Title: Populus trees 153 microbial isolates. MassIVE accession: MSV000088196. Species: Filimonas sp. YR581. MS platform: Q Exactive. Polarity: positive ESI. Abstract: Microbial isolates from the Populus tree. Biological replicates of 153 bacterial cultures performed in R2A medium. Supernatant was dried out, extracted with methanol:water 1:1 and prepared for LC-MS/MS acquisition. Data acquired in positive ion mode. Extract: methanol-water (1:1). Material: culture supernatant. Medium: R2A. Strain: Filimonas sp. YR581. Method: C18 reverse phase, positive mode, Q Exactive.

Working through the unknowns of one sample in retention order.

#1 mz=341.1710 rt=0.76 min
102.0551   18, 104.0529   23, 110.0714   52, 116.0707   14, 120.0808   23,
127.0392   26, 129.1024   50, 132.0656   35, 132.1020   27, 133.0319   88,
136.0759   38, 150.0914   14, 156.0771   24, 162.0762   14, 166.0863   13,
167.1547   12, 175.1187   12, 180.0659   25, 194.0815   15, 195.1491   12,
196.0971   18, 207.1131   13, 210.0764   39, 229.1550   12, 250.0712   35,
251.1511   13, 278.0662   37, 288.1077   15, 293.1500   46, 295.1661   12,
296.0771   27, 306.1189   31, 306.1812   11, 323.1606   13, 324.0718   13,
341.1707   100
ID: C16H25N2O6+; most likely C16H24N2O6 as [M+H]+. No structure assigned.
Annotated peaks: 341.1707 = C16H25N2O6+ precursor; 323.1606 = C16H23N2O5+ (H2O lost); 295.1661 = C15H23N2O4+ (CH2O2 lost); 293.1500 = C15H21N2O4+ (CH4O2 lost); 251.1511 = C14H21NO3+•; 229.1550 = C11H21N2O3+; 210.0764 = C10H12NO4+; 207.1131 = C11H15N2O2+; 196.0971 = C10H14NO3+; 195.1491 = C11H19N2O+; 194.0815 = C10H12NO3+; 180.0659 = C9H10NO3+; 167.1547 = C10H19N2+; 166.0863 = C9H12NO2+; 162.0762 = C6H12NO4+; 150.0914 = C9H12NO+; 136.0759 = C8H10NO+; 132.1020 = C6H14NO2+; 132.0656 = C5H10NO3+; 127.0392 = C6H7O3+; 116.0707 = C5H10NO2+; 102.0551 = C4H8NO2+

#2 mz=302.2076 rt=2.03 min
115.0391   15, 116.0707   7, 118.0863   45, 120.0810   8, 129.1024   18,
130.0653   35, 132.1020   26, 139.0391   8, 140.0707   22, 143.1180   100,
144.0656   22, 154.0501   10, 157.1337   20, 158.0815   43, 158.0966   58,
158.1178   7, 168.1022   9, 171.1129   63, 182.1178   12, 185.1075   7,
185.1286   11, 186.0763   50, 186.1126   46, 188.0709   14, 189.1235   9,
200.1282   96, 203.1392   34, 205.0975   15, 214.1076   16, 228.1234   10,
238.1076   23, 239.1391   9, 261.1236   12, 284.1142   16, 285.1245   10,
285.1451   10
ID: Tentative composition C14H28N3O4+. This scan alone may not settle the call.
Annotated peaks: 239.1391 = C12H19N2O3+ (C2H9NO lost); 228.1234 = C11H18NO4+ (C3H10N2 lost); 214.1076 = C10H16NO4+ (C4H12N2 lost); 203.1392 = C9H19N2O3+ (C5H9NO lost); 200.1282 = C10H18NO3+; 189.1235 = C8H17N2O3+; 186.1126 = C9H16NO3+; 186.0763 = C8H12NO4+; 185.1286 = C9H17N2O2+; 185.1075 = C12H13N2+; 182.1178 = C10H16NO2+; 171.1129 = C8H15N2O2+; 168.1022 = C9H14NO2+; 158.1178 = C8H16NO2+; 158.0966 = C11H12N+; 158.0815 = C7H12NO3+; 157.1337 = C8H17N2O+; 154.0501 = C7H8NO3+; 144.0656 = C6H10NO3+; 143.1180 = C7H15N2O+; 140.0707 = C7H10NO2+; 139.0391 = C7H7O3+; 132.1020 = C6H14NO2+; 130.0653 = C9H8N+; 118.0863 = C5H12NO2+; 116.0707 = C5H10NO2+; 115.0391 = C5H7O3+
Ranked candidates for C14H27N3O4 [M+H]+: 12% Val-Ala-Ile, CCC(C)C(NC(=O)C(C)NC(=O)C(N)C(C)C)C(=O)O; 5% Gly-Ile-Ile, CCC(C)C(NC(=O)C(NC(=O)CN)C(C)CC)C(=O)O; 5% Gly-Leu-Ile, CCC(C)C(NC(=O)C(CC(C)C)NC(=O)CN)C(=O)O; 4% Ala-Val-Ile, CCC(C)C(NC(=O)C(NC(=O)C(C)N)C(C)C)C(=O)O; 4% Ala-Val-Leu, CC(C)CC(NC(=O)C(NC(=O)C(C)N)C(C)C)C(=O)O; 70% not listed

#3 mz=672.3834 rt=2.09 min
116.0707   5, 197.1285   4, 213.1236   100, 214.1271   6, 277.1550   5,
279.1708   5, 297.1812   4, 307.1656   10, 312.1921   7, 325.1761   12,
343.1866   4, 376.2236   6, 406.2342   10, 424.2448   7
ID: Candidate ion formulas, none certain: C34H55N3NaO9+ 0.68. The first would be C34H55N3O9 as [M+Na]+. Assuming C34H55N3NaO9+: fragment formulas: 325.1761 C16H25N2O5+, 312.1921 C15H26N3O4+, 307.1656 C16H23N2O4+, 297.1812 C15H25N2O4+, 279.1708 C15H23N2O3+, 277.1550 C15H21N2O3+, 213.1236 C10H17N2O3+, 197.1285 C10H17N2O2+, 116.0707 C5H10NO2+.

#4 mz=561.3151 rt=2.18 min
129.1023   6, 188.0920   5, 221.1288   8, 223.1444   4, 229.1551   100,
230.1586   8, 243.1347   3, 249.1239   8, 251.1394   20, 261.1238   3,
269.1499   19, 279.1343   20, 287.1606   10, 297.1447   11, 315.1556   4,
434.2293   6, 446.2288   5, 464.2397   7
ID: Candidate ion formulas, none certain: C28H46N2NaO8+ 0.26.

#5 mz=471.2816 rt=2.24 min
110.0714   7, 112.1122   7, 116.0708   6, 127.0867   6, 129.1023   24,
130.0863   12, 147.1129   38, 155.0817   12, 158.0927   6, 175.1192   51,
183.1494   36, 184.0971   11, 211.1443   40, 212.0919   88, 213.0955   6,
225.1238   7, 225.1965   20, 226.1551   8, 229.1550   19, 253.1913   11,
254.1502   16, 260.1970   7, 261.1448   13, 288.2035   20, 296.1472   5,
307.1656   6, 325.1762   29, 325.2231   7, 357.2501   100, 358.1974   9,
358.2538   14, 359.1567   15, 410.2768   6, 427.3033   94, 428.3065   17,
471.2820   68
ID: C22H39N4O7+; most likely C22H38N4O7 as [M+H]+. No structure assigned.
Annotated peaks: 471.2820 = C22H39N4O7+ precursor; 359.1567 = C14H23N4O7+; 358.1974 = C16H28N3O6+; 357.2501 = C17H33N4O4+; 325.2231 = C16H29N4O3+; 325.1762 = C16H25N2O5+; 307.1656 = C16H23N2O4+; 261.1448 = C11H21N2O5+; 260.1970 = C12H26N3O3+; 254.1502 = C12H20N3O3+; 253.1913 = C14H25N2O2+; 229.1550 = C11H21N2O3+; 226.1551 = C11H20N3O2+; 225.1965 = C13H25N2O+; 225.1238 = C11H17N2O3+; 212.0919 = C10H14NO4+; 211.1443 = C11H19N2O2+; 184.0971 = C9H14NO3+; 183.1494 = C10H19N2O+; 175.1192 = C6H15N4O2+; 158.0927 = C6H12N3O2+; 155.0817 = C7H11N2O2+; 147.1129 = C6H15N2O2+; 130.0863 = C6H12NO2+; 127.0867 = C6H11N2O+; 116.0708 = C5H10NO2+; 112.1122 = C7H14N+; 110.0714 = C5H8N3+

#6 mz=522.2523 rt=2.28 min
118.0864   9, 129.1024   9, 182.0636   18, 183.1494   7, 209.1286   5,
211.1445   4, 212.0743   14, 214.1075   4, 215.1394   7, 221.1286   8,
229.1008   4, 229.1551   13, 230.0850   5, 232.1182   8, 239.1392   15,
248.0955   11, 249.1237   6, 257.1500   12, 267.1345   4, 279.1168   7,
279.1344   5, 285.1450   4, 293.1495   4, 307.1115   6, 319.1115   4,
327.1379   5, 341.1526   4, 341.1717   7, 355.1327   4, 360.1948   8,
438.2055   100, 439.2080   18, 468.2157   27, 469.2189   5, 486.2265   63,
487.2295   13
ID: By mass alone: 118.0864 C5H12NO2+.

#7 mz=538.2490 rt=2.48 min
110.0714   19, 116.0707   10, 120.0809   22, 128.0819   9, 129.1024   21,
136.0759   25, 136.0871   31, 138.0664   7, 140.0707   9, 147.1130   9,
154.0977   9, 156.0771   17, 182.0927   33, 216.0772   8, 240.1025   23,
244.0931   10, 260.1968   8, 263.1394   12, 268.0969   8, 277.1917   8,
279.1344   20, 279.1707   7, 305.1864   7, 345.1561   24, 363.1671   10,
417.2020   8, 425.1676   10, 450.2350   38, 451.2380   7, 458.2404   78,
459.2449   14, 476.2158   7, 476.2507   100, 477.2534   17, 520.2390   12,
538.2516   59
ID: Neutral losses: H2O to 520.2390. By mass alone: 156.0771 C6H10N3O2+, 154.0977 C7H12N3O+, 147.1130 C6H15N2O2+, 140.0707 C7H10NO2+, 138.0664 C6H8N3O+, 136.0871 C7H10N3+, 136.0759 C8H10NO+, 128.0819 C5H10N3O+, 116.0707 C5H10NO2+, 110.0714 C5H8N3+.

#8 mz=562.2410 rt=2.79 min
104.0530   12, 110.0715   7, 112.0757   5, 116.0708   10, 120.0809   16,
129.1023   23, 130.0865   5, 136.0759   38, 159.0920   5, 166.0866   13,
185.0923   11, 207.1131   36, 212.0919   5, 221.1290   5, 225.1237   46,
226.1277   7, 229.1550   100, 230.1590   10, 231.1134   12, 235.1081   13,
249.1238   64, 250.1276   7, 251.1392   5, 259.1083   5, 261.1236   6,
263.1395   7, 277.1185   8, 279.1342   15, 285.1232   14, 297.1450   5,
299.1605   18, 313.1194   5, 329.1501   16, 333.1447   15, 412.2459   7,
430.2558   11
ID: By mass alone: 159.0920 C10H11N2+, 136.0759 C8H10NO+, 116.0708 C5H10NO2+, 110.0715 C5H8N3+.

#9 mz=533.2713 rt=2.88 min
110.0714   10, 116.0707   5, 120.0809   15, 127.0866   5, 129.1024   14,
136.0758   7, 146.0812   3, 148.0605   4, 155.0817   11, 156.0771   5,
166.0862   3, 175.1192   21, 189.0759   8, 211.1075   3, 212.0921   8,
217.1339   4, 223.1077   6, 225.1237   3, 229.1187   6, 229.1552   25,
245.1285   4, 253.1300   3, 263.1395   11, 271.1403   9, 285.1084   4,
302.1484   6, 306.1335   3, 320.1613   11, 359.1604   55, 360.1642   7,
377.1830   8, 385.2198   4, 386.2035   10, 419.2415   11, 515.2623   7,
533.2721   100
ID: C25H37N6O7+; most likely C25H36N6O7 as [M+H]+. No structure assigned.
Annotated peaks: 533.2721 = C25H37N6O7+ precursor; 515.2623 = C25H35N6O6+ (H2O lost); 419.2415 = C20H31N6O4+; 386.2035 = C16H28N5O6+; 385.2198 = C16H29N6O5+; 377.1830 = C18H25N4O5+; 359.1604 = C19H23N2O5+; 320.1613 = C16H22N3O4+; 306.1335 = C16H20NO5+; 285.1084 = C12H17N2O6+; 271.1403 = C11H19N4O4+; 263.1395 = C14H19N2O3+; 253.1300 = C11H17N4O3+; 245.1285 = C14H17N2O2+; 229.1552 = C11H21N2O3+; 229.1187 = C10H17N2O4+; 225.1237 = C11H17N2O3+; 223.1077 = C11H15N2O3+; 217.1339 = C13H17N2O+; 212.0921 = C10H14NO4+; 211.1075 = C10H15N2O3+; 189.0759 = C8H13O5+; 175.1192 = C6H15N4O2+; 166.0862 = C9H12NO2+; 156.0771 = C6H10N3O2+; 155.0817 = C7H11N2O2+; 148.0605 = C5H10NO4+; 146.0812 = C6H12NO3+; 136.0758 = C8H10NO+; 127.0866 = C6H11N2O+; 116.0707 = C5H10NO2+; 110.0714 = C5H8N3+

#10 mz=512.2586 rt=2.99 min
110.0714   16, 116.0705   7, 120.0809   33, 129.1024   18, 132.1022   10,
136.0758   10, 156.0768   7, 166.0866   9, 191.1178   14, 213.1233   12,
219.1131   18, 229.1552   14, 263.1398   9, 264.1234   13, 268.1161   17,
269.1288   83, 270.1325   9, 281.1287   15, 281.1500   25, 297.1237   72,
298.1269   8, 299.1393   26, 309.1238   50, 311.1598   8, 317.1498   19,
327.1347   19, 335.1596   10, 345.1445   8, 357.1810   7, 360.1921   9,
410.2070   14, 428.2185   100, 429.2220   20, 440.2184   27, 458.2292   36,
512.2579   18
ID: C24H38N3O9+; most likely C24H37N3O9 as [M+H]+. No structure assigned. This scan alone may not settle the call.
Annotated peaks: 512.2579 = C24H38N3O9+ precursor; 458.2292 = C24H32N3O6+ (3 H2O lost); 440.2184 = C24H30N3O5+ (H8O4 lost); 428.2185 = C23H30N3O5+ (CH8O4 lost); 410.2070 = C23H28N3O4+; 360.1921 = C19H26N3O4+; 335.1596 = C17H23N2O5+; 317.1498 = C17H21N2O4+; 311.1598 = C15H23N2O5+; 281.1500 = C14H21N2O4+; 281.1287 = C17H17N2O2+; 269.1288 = C16H17N2O2+; 264.1234 = C14H18NO4+; 263.1398 = C14H19N2O3+; 229.1552 = C11H21N2O3+; 219.1131 = C12H15N2O2+; 213.1233 = C10H17N2O3+; 191.1178 = C11H15N2O+; 166.0866 = C9H12NO2+; 156.0768 = C6H10N3O2+; 136.0758 = C8H10NO+; 132.1022 = C6H14NO2+; 116.0705 = C5H10NO2+; 110.0714 = C5H8N3+
